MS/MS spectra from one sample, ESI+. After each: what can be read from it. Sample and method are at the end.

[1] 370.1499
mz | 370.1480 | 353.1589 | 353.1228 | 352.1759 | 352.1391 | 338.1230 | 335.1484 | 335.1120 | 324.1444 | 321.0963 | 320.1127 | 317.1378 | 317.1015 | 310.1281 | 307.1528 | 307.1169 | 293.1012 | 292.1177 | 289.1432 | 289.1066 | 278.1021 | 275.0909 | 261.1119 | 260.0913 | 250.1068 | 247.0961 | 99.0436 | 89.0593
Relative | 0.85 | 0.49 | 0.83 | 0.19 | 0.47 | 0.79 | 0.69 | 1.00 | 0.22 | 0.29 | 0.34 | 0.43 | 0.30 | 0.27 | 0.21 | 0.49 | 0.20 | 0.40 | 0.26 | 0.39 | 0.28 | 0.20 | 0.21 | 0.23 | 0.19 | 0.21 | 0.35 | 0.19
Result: Composition C17H24NO8+; not identified further. This scan alone may not settle the call. Confidence 0.95. It comes off at 269 s.
Annotated peaks: m/z 89.0593 C4H9O2+; m/z 99.0436 C5H7O2+; m/z 247.0961 C14H15O4+; m/z 250.1068 C13H16NO4+; m/z 260.0913 C14H14NO4+; m/z 261.1119 C15H17O4+; m/z 275.0909 C15H15O5+ loss of C2H9NO3; m/z 278.1021 C14H16NO5+ loss of C3H8O3; m/z 289.1066 C16H17O5+ loss of CH7NO3; m/z 292.1177 C15H18NO5+ loss of C2H6O3; m/z 293.1012 C15H17O6+ loss of C2H7NO2; m/z 307.1169 C16H19O6+ loss of CH5NO2; m/z 310.1281 C15H20NO6+ loss of C2H4O2; m/z 317.1015 C17H17O6+ loss of 2 H2O + NH3; m/z 320.1127 C16H18NO6+ loss of CH6O2; m/z 321.0963 C16H17O7+ loss of CH7NO; m/z 335.1120 C17H19O7+ loss of H2O + NH3; m/z 338.1230 C16H20NO7+ loss of CH4O; m/z 352.1391 C17H22NO7+ loss of H2O; m/z 353.1228 C17H21O8+ loss of NH3; m/z 370.1480 precursor

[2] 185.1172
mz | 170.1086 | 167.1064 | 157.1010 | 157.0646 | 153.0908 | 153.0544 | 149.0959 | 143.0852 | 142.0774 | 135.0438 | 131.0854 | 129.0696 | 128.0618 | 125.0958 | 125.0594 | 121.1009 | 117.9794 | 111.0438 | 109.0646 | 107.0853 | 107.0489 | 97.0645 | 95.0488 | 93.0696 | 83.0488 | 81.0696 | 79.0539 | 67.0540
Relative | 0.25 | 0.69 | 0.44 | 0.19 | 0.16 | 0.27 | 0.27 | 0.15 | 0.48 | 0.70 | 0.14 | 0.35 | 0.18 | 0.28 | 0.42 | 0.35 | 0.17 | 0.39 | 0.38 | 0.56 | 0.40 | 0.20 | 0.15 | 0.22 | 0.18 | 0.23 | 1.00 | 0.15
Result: Ion C10H17O3+, likely [M+H]+ of C10H16O3; structure open. Confidence 0.87. It comes off at 286 s.
Annotated peaks: m/z 67.0540 C5H7+; m/z 79.0539 C6H7+; m/z 81.0696 C6H9+; m/z 83.0488 C5H7O+; m/z 93.0696 C7H9+ loss of C3H8O3; m/z 95.0488 C6H7O+ loss of C4H10O2; m/z 97.0645 C6H9O+ loss of C4H8O2; m/z 107.0489 C7H7O+ loss of C3H10O2; m/z 107.0853 C8H11+ loss of C2H6O3; m/z 109.0646 C7H9O+ loss of C3H8O2; m/z 111.0438 C6H7O2+ loss of C4H10O; m/z 121.1009 C9H13+ loss of CH2O2 + H2O; m/z 125.0594 C7H9O2+ loss of C3H8O; m/z 125.0958 C8H13O+ loss of C2H4O2; m/z 131.0854 C10H11+ loss of 3 H2O; m/z 149.0959 C10H13O+ loss of 2 H2O; m/z 153.0908 C9H13O2+ loss of CH4O; m/z 167.1064 C10H15O2+ loss of H2O

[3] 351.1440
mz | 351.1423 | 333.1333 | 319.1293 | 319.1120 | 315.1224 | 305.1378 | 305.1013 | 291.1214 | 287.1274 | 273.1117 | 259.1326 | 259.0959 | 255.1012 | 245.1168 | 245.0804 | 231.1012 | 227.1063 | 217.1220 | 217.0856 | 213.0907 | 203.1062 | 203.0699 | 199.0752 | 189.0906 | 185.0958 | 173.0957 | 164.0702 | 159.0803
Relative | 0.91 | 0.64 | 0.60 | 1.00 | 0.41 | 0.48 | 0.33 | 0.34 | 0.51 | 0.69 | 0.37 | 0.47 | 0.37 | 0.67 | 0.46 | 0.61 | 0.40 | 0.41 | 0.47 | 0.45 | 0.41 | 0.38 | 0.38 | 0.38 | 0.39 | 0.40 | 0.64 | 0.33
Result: Ion C18H23O7+, likely [M+H]+ of C18H22O7; structure open. Confidence 0.88. It comes off at 283 s.
Annotated peaks: m/z 159.0803 C11H11O+; m/z 173.0957 C12H13O+; m/z 185.0958 C13H13O+; m/z 189.0906 C12H13O2+; m/z 199.0752 C13H11O2+; m/z 203.0699 C12H11O3+; m/z 203.1062 C13H15O2+; m/z 213.0907 C14H13O2+; m/z 217.0856 C13H13O3+; m/z 217.1220 C14H17O2+; m/z 227.1063 C15H15O2+; m/z 231.1012 C14H15O3+; m/z 245.0804 C14H13O4+; m/z 245.1168 C15H17O3+; m/z 255.1012 C16H15O3+ loss of C2H8O4; m/z 259.0959 C15H15O4+ loss of C3H8O3; m/z 259.1326 C16H19O3+ loss of C2H4O4; m/z 273.1117 C16H17O4+ loss of C2H6O3; m/z 287.1274 C17H19O4+ loss of CH2O2 + H2O; m/z 291.1214 C16H19O5+ loss of C2H4O2; m/z 305.1013 C16H17O6+ loss of C2H6O; m/z 305.1378 C17H21O5+ loss of CH2O2; m/z 315.1224 C18H19O5+ loss of 2 H2O; m/z 333.1333 C18H21O6+ loss of H2O; m/z 351.1423 precursor

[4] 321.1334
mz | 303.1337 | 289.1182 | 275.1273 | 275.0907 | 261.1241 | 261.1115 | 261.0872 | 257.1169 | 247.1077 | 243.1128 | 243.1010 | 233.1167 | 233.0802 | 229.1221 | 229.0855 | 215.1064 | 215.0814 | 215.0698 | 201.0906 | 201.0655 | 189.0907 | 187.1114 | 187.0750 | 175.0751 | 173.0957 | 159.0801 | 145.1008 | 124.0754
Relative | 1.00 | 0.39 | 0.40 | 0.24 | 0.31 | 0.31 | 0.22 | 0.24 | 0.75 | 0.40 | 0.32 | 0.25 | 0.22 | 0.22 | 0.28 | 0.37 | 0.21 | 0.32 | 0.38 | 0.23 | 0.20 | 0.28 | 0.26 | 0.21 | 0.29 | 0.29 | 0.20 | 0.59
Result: Ion C17H21O6+, likely [M+H]+ of C17H20O6; structure open. Confidence 0.85. It comes off at 270 s.
Annotated peaks: m/z 145.1008 C11H13+; m/z 159.0801 C11H11O+; m/z 173.0957 C12H13O+; m/z 175.0751 C11H11O2+; m/z 187.0750 C12H11O2+; m/z 187.1114 C13H15O+; m/z 189.0907 C12H13O2+; m/z 201.0906 C13H13O2+; m/z 215.0698 C13H11O3+; m/z 215.1064 C14H15O2+; m/z 229.0855 C14H13O3+ loss of C3H8O3; m/z 229.1221 C15H17O2+ loss of C2H4O4; m/z 233.0802 C13H13O4+ loss of C4H8O2; m/z 233.1167 C14H17O3+ loss of C3H4O3; m/z 243.1010 C15H15O3+ loss of C2H6O3; m/z 257.1169 C16H17O3+ loss of CH2O2 + H2O; m/z 261.1115 C15H17O4+ loss of C2H4O2; m/z 275.0907 C15H15O5+ loss of C2H6O; m/z 275.1273 C16H19O4+ loss of CH2O2

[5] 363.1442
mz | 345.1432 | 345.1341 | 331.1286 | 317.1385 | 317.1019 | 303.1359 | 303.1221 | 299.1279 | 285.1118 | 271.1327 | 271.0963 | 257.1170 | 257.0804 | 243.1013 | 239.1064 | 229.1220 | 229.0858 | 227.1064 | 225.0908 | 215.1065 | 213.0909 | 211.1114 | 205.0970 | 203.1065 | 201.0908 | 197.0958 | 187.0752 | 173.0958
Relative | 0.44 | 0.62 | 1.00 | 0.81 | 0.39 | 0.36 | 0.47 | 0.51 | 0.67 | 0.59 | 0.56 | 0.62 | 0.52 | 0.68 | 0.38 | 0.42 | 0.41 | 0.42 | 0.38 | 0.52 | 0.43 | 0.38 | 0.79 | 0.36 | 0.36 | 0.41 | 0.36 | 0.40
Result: Ion C19H23O7+, likely [M+H]+ of C19H22O7; structure open. Confidence 0.92. It comes off at 262 s.
Candidates for C19H22O7 [M+H]+, with the chance of each: Nagilactone C, CC(C)c1oc(=O)cc2c1C(O)C1OC(=O)C3(C)C(O)C4OC4C2(C)C13: 14%; not listed: 86%
Annotated peaks: m/z 173.0958 C12H13O+; m/z 187.0752 C12H11O2+; m/z 197.0958 C14H13O+; m/z 201.0908 C13H13O2+; m/z 203.1065 C13H15O2+; m/z 211.1114 C15H15O+; m/z 213.0909 C14H13O2+; m/z 215.1065 C14H15O2+; m/z 225.0908 C15H13O2+; m/z 227.1064 C15H15O2+; m/z 229.0858 C14H13O3+; m/z 229.1220 C15H17O2+; m/z 239.1064 C16H15O2+; m/z 243.1013 C15H15O3+; m/z 257.0804 C15H13O4+; m/z 257.1170 C16H17O3+; m/z 271.0963 C16H15O4+ loss of C3H8O3; m/z 271.1327 C17H19O3+ loss of C2H4O4; m/z 285.1118 C17H17O4+ loss of C2H6O3; m/z 299.1279 C18H19O4+ loss of CH2O2 + H2O; m/z 303.1221 C17H19O5+ loss of C2H4O2; m/z 317.1019 C17H17O6+ loss of C2H6O; m/z 317.1385 C18H21O5+ loss of CH2O2

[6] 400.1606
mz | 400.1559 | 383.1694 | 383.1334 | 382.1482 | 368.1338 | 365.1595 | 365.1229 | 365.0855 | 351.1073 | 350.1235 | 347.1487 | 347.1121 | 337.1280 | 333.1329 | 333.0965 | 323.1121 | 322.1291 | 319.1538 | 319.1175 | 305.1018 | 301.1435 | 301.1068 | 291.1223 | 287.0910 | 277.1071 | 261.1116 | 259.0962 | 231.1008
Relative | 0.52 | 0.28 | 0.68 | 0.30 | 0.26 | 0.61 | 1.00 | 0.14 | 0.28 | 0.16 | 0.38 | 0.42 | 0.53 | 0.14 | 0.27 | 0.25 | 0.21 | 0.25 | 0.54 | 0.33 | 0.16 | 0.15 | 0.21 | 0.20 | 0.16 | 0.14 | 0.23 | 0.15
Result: Losses from the precursor: NH3 to 383.1334, H2O to 382.1482, CH4O to 368.1338, H2O + NH3 to 365.1229. It comes off at 266 s.

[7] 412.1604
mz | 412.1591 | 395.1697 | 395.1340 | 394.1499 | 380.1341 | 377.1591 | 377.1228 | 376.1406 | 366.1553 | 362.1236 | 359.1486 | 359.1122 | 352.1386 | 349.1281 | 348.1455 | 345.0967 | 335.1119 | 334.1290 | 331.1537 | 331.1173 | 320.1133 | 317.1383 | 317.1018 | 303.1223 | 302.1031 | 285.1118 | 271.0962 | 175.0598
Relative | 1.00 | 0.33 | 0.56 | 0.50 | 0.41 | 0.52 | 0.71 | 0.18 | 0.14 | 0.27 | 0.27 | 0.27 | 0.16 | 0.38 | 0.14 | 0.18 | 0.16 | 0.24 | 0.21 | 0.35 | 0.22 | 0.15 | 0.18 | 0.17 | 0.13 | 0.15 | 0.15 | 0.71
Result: Tentative composition C19H26NO9+. Confidence 0.76. It comes off at 259 s.
Annotated peaks: m/z 175.0598 C7H11O5+; m/z 271.0962 C16H15O4+; m/z 285.1118 C17H17O4+; m/z 303.1223 C17H19O5+; m/z 317.1018 C17H17O6+ loss of C2H9NO3; m/z 317.1383 C18H21O5+ loss of CH5NO4; m/z 331.1173 C18H19O6+ loss of CH7NO3; m/z 335.1119 C17H19O7+ loss of C2H7NO2; m/z 345.0967 C18H17O7+ loss of CH9NO2; m/z 349.1281 C18H21O7+ loss of CH5NO2; m/z 352.1386 C17H22NO7+ loss of C2H4O2; m/z 359.1122 C19H19O7+ loss of 2 H2O + NH3; m/z 362.1236 C18H20NO7+ loss of CH6O2; m/z 377.1228 C19H21O8+ loss of H2O + NH3; m/z 380.1341 C18H22NO8+ loss of CH4O; m/z 412.1591 precursor

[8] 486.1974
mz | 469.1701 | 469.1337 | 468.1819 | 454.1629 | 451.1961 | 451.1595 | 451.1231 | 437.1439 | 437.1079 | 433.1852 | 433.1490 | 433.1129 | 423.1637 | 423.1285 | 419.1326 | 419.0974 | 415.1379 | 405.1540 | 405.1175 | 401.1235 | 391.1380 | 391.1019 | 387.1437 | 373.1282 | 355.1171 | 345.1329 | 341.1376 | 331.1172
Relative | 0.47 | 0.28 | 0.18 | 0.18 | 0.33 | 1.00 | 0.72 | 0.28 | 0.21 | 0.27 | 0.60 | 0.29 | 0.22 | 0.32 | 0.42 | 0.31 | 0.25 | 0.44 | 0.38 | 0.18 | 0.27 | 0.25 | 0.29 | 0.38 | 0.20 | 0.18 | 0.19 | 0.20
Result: Losses from the precursor: NH3 to 469.1701, H2O + NH3 to 451.1595. It comes off at 272 s.

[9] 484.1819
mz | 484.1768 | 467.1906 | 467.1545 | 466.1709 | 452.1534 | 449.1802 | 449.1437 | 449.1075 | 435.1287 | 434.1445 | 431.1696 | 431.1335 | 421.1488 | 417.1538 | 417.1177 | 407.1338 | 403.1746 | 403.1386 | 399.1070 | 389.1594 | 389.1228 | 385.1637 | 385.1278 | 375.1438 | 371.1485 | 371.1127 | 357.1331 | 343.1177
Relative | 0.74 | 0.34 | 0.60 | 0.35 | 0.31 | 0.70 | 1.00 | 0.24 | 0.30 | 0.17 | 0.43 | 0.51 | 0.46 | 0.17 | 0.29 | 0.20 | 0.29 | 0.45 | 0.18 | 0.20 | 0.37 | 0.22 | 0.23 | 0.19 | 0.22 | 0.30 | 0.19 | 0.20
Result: Losses from the precursor: NH3 to 467.1545, H2O to 466.1709, CH4O to 452.1534, H2O + NH3 to 449.1437. It comes off at 287 s.

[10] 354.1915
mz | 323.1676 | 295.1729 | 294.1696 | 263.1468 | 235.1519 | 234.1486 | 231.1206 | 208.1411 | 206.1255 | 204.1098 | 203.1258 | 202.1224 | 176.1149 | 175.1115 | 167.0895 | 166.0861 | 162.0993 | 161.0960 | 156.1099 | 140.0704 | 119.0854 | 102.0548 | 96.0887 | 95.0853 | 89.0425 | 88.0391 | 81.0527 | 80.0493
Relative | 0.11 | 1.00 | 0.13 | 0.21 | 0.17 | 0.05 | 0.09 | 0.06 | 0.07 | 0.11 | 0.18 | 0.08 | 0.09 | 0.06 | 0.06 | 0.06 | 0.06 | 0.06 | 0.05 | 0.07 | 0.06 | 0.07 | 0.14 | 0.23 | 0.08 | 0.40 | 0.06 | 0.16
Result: Tentative composition C18H28NO6+. It comes off at 295 s.

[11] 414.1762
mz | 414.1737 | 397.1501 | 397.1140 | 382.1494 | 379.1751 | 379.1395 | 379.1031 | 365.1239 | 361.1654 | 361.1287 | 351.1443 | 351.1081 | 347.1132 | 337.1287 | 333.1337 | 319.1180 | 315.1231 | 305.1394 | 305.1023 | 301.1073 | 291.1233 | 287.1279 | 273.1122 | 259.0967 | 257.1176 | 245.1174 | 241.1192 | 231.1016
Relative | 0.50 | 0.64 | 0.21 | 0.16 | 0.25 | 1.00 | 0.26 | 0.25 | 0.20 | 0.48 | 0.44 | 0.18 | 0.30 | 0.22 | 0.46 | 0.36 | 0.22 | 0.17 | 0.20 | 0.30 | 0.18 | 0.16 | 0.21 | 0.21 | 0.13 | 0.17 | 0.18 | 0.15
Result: Ion C19H28NO9+, likely [M+NH4]+ of C19H24O9; structure open. It comes off at 274 s.

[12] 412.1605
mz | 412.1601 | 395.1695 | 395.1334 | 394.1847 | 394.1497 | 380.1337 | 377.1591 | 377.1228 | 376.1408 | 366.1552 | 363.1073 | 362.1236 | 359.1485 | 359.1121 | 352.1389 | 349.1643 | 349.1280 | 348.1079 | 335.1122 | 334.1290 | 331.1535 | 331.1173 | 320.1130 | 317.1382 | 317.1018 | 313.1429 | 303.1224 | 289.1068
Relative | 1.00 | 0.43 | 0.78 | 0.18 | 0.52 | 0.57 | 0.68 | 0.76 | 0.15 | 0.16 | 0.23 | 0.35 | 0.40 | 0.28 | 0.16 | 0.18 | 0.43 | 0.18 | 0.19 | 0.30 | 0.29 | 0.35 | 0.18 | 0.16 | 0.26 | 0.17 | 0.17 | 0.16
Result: Tentative composition C19H26NO9+. Confidence 0.76. It comes off at 278 s.
Annotated peaks: m/z 289.1068 C16H17O5+; m/z 303.1224 C17H19O5+; m/z 317.1018 C17H17O6+ loss of C2H9NO3; m/z 317.1382 C18H21O5+ loss of CH5NO4; m/z 320.1130 C16H18NO6+ loss of C3H8O3; m/z 331.1173 C18H19O6+ loss of CH7NO3; m/z 335.1122 C17H19O7+ loss of C2H7NO2; m/z 348.1079 C17H18NO7+ loss of C2H8O2; m/z 349.1280 C18H21O7+ loss of CH5NO2; m/z 352.1389 C17H22NO7+ loss of C2H4O2; m/z 359.1121 C19H19O7+ loss of 2 H2O + NH3; m/z 362.1236 C18H20NO7+ loss of CH6O2; m/z 363.1073 C18H19O8+ loss of CH7NO; m/z 377.1228 C19H21O8+ loss of H2O + NH3; m/z 380.1337 C18H22NO8+ loss of CH4O; m/z 394.1497 C19H24NO8+ loss of H2O; m/z 395.1334 C19H23O9+ loss of NH3; m/z 412.1601 precursor

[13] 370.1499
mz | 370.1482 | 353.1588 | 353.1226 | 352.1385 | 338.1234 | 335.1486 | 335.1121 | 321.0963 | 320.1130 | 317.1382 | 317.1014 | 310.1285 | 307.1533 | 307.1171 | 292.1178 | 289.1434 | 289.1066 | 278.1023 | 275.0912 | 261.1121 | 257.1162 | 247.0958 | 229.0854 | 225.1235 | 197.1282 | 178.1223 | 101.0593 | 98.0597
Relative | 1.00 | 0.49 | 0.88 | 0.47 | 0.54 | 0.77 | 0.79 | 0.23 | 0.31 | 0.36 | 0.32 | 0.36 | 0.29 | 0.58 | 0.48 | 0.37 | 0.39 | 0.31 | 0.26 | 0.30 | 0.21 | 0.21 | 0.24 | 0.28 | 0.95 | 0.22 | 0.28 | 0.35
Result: Composition C17H24NO8+; not identified further. Confidence 0.99. It comes off at 276 s.
Annotated peaks: m/z 101.0593 C5H9O2+; m/z 178.1223 C11H16NO+; m/z 229.0854 C14H13O3+; m/z 247.0958 C14H15O4+; m/z 257.1162 C16H17O3+; m/z 261.1121 C15H17O4+; m/z 275.0912 C15H15O5+ loss of C2H9NO3; m/z 278.1023 C14H16NO5+ loss of C3H8O3; m/z 289.1066 C16H17O5+ loss of CH7NO3; m/z 292.1178 C15H18NO5+ loss of C2H6O3; m/z 307.1171 C16H19O6+ loss of CH5NO2; m/z 310.1285 C15H20NO6+ loss of C2H4O2; m/z 317.1014 C17H17O6+ loss of 2 H2O + NH3; m/z 320.1130 C16H18NO6+ loss of CH6O2; m/z 321.0963 C16H17O7+ loss of CH7NO; m/z 335.1121 C17H19O7+ loss of H2O + NH3; m/z 338.1234 C16H20NO7+ loss of CH4O; m/z 352.1385 C17H22NO7+ loss of H2O; m/z 353.1226 C17H21O8+ loss of NH3; m/z 370.1482 precursor

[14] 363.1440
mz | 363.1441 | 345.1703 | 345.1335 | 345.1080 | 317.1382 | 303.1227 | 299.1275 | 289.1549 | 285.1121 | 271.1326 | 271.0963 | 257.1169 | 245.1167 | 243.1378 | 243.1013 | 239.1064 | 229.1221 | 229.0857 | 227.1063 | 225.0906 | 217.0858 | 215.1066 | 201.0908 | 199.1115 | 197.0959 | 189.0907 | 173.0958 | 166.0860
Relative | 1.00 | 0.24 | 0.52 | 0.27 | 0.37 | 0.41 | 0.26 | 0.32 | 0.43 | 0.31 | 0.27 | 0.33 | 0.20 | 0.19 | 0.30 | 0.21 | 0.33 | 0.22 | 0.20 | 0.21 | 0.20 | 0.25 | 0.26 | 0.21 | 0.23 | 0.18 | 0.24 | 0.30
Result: Ion C19H23O7+, likely [M+H]+ of C19H22O7; structure open. Confidence 0.88. It comes off at 300 s.
Annotated peaks: m/z 173.0958 C12H13O+; m/z 189.0907 C12H13O2+; m/z 197.0959 C14H13O+; m/z 199.1115 C14H15O+; m/z 201.0908 C13H13O2+; m/z 215.1066 C14H15O2+; m/z 217.0858 C13H13O3+; m/z 225.0906 C15H13O2+; m/z 227.1063 C15H15O2+; m/z 229.0857 C14H13O3+; m/z 229.1221 C15H17O2+; m/z 239.1064 C16H15O2+; m/z 243.1013 C15H15O3+; m/z 243.1378 C16H19O2+; m/z 245.1167 C15H17O3+; m/z 257.1169 C16H17O3+; m/z 271.0963 C16H15O4+ loss of C3H8O3; m/z 271.1326 C17H19O3+ loss of C2H4O4; m/z 285.1121 C17H17O4+ loss of C2H6O3; m/z 299.1275 C18H19O4+ loss of CH2O2 + H2O; m/z 303.1227 C17H19O5+ loss of C2H4O2; m/z 317.1382 C18H21O5+ loss of CH2O2; m/z 363.1441 precursor

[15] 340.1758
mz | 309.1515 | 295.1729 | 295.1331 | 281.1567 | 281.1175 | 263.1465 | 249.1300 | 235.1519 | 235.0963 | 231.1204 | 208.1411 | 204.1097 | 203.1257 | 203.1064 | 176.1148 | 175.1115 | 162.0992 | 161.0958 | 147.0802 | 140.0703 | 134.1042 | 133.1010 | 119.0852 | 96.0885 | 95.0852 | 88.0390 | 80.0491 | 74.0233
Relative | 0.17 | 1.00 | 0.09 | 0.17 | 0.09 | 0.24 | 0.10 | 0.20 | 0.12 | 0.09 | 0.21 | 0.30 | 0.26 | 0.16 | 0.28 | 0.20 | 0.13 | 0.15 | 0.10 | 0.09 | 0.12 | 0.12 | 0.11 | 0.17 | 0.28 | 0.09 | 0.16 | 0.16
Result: Composition C17H26NO6+; not identified further. This scan alone may not settle the call. Some main peaks are unassigned, so the spectrum may be mixed. It comes off at 286 s.

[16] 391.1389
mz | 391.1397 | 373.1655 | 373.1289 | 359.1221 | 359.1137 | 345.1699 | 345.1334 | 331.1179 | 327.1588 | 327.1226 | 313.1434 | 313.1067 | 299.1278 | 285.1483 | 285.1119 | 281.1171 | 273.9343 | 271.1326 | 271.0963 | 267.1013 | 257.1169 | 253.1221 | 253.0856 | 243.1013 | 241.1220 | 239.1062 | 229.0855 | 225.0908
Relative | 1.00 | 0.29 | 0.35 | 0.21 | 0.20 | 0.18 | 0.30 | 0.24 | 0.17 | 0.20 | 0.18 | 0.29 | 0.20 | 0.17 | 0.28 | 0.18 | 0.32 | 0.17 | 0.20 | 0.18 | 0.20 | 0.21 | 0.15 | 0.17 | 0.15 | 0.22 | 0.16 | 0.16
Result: Ion C20H23O8+, likely [M+H]+ of C20H22O8; structure open. Confidence 0.86. It comes off at 301 s.
Candidates for C20H22O8 [M+H]+, with the chance of each: COC(=O)C(C)c1oc(=O)cc2c1CC1OC(=O)C3(C)C(O)C4OC4C2(C)C13: 11%; not listed: 89%
Annotated peaks: m/z 225.0908 C15H13O2+; m/z 229.0855 C14H13O3+; m/z 239.1062 C16H15O2+; m/z 241.1220 C16H17O2+; m/z 243.1013 C15H15O3+; m/z 253.0856 C16H13O3+; m/z 253.1221 C17H17O2+; m/z 257.1169 C16H17O3+; m/z 267.1013 C17H15O3+; m/z 271.0963 C16H15O4+; m/z 271.1326 C17H19O3+; m/z 281.1171 C18H17O3+; m/z 285.1119 C17H17O4+; m/z 285.1483 C18H21O3+; m/z 299.1278 C18H19O4+ loss of C2H4O4; m/z 313.1067 C18H17O5+ loss of C2H6O3; m/z 313.1434 C19H21O4+ loss of CH2O4; m/z 327.1226 C19H19O5+ loss of CH2O2 + H2O; m/z 345.1334 C19H21O6+ loss of CH2O2; m/z 391.1397 precursor

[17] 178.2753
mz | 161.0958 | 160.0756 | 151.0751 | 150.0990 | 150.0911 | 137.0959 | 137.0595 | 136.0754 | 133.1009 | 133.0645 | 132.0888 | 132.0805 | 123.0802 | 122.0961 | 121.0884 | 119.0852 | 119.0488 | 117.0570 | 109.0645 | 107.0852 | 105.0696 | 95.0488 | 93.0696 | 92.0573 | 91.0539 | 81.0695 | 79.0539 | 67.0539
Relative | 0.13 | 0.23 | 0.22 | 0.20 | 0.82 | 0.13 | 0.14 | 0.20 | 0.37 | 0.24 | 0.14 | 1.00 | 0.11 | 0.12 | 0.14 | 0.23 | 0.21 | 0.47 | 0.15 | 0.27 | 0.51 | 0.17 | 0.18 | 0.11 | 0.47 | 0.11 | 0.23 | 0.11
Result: No annotation. It comes off at 290 s.

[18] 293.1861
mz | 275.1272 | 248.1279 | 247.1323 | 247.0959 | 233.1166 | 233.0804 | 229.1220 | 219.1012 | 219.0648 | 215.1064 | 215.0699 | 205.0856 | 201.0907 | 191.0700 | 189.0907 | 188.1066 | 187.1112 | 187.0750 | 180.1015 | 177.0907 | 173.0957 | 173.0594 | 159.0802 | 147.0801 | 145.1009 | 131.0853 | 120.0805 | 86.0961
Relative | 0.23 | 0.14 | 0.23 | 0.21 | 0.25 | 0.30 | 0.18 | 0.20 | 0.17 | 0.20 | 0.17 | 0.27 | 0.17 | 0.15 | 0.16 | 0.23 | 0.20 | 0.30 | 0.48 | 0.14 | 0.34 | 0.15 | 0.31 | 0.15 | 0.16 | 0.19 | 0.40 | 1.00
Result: Tentatively COC(=O)C(Cc1ccccc1)NC(=O)C(N)CC(C)C or a related isomer (C16H24N2O3, [M+H]+). Class: Carboxylic acids and derivatives. Confidence 0.52. It comes off at 276 s.
Candidates for C16H24N2O3 [M+H]+, with the chance of each: COC(=O)C(Cc1ccccc1)NC(=O)C(N)CC(C)C: 39%; not listed: 61%
Annotated peaks: m/z 86.0961 C5H12N+; m/z 120.0805 C8H10N+; m/z 131.0853 C10H11+; m/z 145.1009 C11H13+; m/z 147.0801 C10H11O+; m/z 159.0802 C11H11O+; m/z 173.0957 C12H13O+; m/z 177.0907 C11H13O2+; m/z 180.1015 C10H14NO2+; m/z 187.1112 C13H15O+; m/z 188.1066 C12H14NO+; m/z 189.0907 C12H13O2+; m/z 191.0700 C11H11O3+; m/z 201.0907 C13H13O2+ loss of C3H12N2O; m/z 205.0856 C12H13O3+ loss of C4H12N2; m/z 215.1064 C14H15O2+ loss of C2H10N2O; m/z 219.1012 C13H15O3+ loss of C3H10N2; m/z 229.1220 C15H17O2+ loss of CH8N2O; m/z 233.1166 C14H17O3+ loss of C2H8N2; m/z 247.1323 C15H19O3+ loss of CH6N2; m/z 248.1279 C14H18NO3+ loss of C2H7N

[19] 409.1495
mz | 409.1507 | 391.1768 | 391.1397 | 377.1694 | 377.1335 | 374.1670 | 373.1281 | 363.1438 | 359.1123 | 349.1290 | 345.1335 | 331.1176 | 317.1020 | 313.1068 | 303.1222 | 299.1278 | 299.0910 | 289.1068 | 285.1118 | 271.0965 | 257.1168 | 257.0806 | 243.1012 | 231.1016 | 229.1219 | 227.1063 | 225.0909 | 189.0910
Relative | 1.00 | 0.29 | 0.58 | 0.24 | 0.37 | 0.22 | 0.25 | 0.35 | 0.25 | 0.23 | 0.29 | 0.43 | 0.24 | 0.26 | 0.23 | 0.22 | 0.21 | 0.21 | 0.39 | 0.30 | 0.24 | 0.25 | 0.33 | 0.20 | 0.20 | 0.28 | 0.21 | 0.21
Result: Ion C20H25O9+, likely [M+H]+ of C20H24O9; structure open. Confidence 0.95. It comes off at 298 s.
Annotated peaks: m/z 189.0910 C12H13O2+; m/z 225.0909 C15H13O2+; m/z 227.1063 C15H15O2+; m/z 229.1219 C15H17O2+; m/z 231.1016 C14H15O3+; m/z 243.1012 C15H15O3+; m/z 257.0806 C15H13O4+; m/z 257.1168 C16H17O3+; m/z 271.0965 C16H15O4+; m/z 285.1118 C17H17O4+; m/z 289.1068 C16H17O5+; m/z 299.0910 C17H15O5+; m/z 299.1278 C18H19O4+; m/z 303.1222 C17H19O5+; m/z 313.1068 C18H17O5+ loss of C2H8O4; m/z 317.1020 C17H17O6+ loss of C3H8O3; m/z 331.1176 C18H19O6+ loss of C2H6O3; m/z 359.1123 C19H19O7+ loss of CH6O2; m/z 363.1438 C19H23O7+ loss of CH2O2; m/z 373.1281 C20H21O7+ loss of 2 H2O; m/z 409.1507 precursor

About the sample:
Acquired on: Orbitrap Fusion Lumos
Sample metadata: method: positive mode, MS2, Orbitrap Fusion Lumos; material: algal extract mixed with marine dissolved organic matter
Data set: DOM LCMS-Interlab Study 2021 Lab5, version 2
